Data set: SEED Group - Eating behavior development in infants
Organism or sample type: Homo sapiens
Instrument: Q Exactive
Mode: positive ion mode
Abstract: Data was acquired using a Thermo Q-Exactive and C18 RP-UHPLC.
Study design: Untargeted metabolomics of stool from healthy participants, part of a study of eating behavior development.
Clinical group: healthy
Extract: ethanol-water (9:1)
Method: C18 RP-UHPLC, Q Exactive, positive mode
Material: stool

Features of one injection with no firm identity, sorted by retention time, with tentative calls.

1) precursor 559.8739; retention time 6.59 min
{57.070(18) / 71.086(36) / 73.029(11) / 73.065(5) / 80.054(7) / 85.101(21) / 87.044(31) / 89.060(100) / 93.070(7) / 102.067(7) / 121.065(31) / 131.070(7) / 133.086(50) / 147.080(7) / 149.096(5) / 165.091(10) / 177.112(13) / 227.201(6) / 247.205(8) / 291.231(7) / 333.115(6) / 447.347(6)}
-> Small ions: 89.060 C4H9O2+, 87.044 C4H7O2+, 85.101 C6H13+, 71.086 C5H11+, 57.070 C4H9+.

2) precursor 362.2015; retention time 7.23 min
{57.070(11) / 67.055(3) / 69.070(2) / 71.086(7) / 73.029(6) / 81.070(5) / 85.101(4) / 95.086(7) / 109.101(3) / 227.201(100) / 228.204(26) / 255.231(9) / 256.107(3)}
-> Small ions: 95.086 C7H11+, 73.029 C3H5O2+, 71.086 C5H11+, 57.070 C4H9+.

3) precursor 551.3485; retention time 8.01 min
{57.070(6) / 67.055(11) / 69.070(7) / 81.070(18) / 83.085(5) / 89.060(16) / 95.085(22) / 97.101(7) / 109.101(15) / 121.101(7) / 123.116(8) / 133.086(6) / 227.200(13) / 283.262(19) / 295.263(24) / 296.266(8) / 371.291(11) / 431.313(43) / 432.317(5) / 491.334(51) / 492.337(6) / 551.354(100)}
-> Small ions: 109.101 C8H13+, 95.085 C7H11+, 89.060 C4H9O2+, 81.070 C6H9+, 67.055 C5H7+.

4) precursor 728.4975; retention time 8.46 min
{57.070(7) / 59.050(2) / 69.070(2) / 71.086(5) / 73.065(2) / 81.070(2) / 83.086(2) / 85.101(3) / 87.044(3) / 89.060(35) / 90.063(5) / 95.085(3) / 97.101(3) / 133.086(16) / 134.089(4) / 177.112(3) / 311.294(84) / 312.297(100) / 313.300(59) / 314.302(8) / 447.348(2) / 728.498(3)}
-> Best ion formula, uncertain: C38H76KNO7P+. Another ion of the same compound would help confirm this.
